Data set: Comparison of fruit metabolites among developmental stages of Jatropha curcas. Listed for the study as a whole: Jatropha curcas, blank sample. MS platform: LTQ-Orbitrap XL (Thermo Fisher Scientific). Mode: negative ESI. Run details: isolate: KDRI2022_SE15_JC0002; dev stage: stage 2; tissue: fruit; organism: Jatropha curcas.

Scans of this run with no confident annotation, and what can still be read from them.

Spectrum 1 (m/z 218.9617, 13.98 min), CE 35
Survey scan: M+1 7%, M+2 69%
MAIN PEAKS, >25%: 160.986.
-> Best ion formula, uncertain: C8H5Cl2O3-. This scan alone may not settle the call. Much of the strong signal is not assigned to this ion.

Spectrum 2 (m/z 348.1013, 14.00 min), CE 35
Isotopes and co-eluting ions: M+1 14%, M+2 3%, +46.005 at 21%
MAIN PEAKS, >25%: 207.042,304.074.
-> Tentatively Ampicillin, CC1(C)SC2C(NC(=O)C(N)c3ccccc3)C(=O)N2C1C(=O)O or a related isomer (C16H19N3O4S, [M-H]-). This scan alone may not settle the call. Confidence 0.56.
Peak assignments: 207.042 = C9H7N2O4-; 304.074 = C14H14N3O3S-
Chance of each structure for C16H19N3O4S [M-H]-: Ampicillin, CC1(C)SC2C(NC(=O)C(N)c3ccccc3)C(=O)N2C1C(=O)O 56%; CC1(C)SC2CN(NC(=O)Cc3ccccc3)C(=O)N2C1C(=O)O 6%; Penicillin T, CC1(C)SC2C(NC(=O)Cc3ccc(N)cc3)C(=O)N2C1C(=O)O 6%; cephradine, CC1=C(C(=O)O)N2C(=O)C(NC(=O)C(N)C3=CCC=CC3)C2SC1 4%; none of these 28%

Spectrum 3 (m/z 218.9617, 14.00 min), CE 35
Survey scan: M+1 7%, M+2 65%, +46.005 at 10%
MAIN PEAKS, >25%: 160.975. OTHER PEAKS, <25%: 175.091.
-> Best ion formula, uncertain: C8H5Cl2O3-. Much of the strong signal is not assigned to this ion.

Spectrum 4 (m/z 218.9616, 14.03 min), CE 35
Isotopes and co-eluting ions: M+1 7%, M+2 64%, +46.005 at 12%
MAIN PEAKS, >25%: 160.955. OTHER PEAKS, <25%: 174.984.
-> Best ion formula, uncertain: C8H5Cl2O3-. Much of the strong signal is not assigned to this ion.

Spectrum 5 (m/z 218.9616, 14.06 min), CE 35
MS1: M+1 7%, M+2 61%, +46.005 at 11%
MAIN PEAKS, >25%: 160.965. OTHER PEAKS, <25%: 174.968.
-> Best ion formula, uncertain: C8H5Cl2O3-. Much of the strong signal is not assigned to this ion.

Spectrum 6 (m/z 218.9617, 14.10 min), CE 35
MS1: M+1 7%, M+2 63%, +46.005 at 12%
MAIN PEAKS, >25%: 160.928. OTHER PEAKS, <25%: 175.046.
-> Best ion formula, uncertain: C8H5Cl2O3-. This scan alone may not settle the call. Much of the strong signal is not assigned to this ion.

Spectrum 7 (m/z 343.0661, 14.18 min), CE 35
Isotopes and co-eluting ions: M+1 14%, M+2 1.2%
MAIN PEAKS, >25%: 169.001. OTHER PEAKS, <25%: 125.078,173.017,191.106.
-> Best ion formula, uncertain: C14H15O10-. This scan alone may not settle the call. Much of the strong signal is not assigned to this ion.

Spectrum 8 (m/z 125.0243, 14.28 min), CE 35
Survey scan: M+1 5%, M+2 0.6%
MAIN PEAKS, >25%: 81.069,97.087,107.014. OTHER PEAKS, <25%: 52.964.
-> Best ion formula, uncertain: C6H5O3-. Much of the strong signal is not assigned to this ion.

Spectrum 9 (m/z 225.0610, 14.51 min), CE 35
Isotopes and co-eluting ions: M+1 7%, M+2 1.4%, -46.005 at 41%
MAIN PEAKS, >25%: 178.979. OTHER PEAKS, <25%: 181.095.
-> Best ion formula, uncertain: C7H13O8-. Much of the strong signal is not assigned to this ion.

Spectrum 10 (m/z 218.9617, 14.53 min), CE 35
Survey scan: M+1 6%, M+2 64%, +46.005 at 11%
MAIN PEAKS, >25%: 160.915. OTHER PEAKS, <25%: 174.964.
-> Best ion formula, uncertain: C8H5Cl2O3-. This scan alone may not settle the call. Much of the strong signal is not assigned to this ion.

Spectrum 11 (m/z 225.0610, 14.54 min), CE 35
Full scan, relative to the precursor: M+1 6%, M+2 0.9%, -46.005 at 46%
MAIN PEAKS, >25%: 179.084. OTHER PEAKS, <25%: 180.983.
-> Best ion formula, uncertain: C7H13O8-. This scan alone may not settle the call. Much of the strong signal is not assigned to this ion.

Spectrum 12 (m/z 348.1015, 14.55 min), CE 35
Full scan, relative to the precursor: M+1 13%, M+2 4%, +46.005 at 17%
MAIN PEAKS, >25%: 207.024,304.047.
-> Tentatively Ampicillin, CC1(C)SC2C(NC(=O)C(N)c3ccccc3)C(=O)N2C1C(=O)O or a related isomer (C16H19N3O4S, [M-H]-). This scan alone may not settle the call. Confidence 0.68.
Peak assignments: 207.024 = C9H7N2O2S-
Chance of each structure for C16H19N3O4S [M-H]-: Ampicillin, CC1(C)SC2C(NC(=O)C(N)c3ccccc3)C(=O)N2C1C(=O)O 68%; Penicillin T, CC1(C)SC2C(NC(=O)Cc3ccc(N)cc3)C(=O)N2C1C(=O)O 3%; none of these 29%

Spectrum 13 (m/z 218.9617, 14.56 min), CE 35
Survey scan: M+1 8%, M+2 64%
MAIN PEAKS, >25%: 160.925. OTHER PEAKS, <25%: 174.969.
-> Composition C8H5Cl2O3-; not identified further. This scan alone may not settle the call. Much of the strong signal is not assigned to this ion.

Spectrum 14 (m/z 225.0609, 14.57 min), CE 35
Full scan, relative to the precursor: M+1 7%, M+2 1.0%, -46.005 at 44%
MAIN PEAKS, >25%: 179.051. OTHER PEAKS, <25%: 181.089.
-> Best ion formula, uncertain: C7H13O8-. This scan alone may not settle the call. Much of the strong signal is not assigned to this ion.

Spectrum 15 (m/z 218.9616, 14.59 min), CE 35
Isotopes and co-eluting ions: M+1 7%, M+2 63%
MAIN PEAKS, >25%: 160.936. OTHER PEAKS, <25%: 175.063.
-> Best ion formula, uncertain: C8H5Cl2O3-. Much of the strong signal is not assigned to this ion.
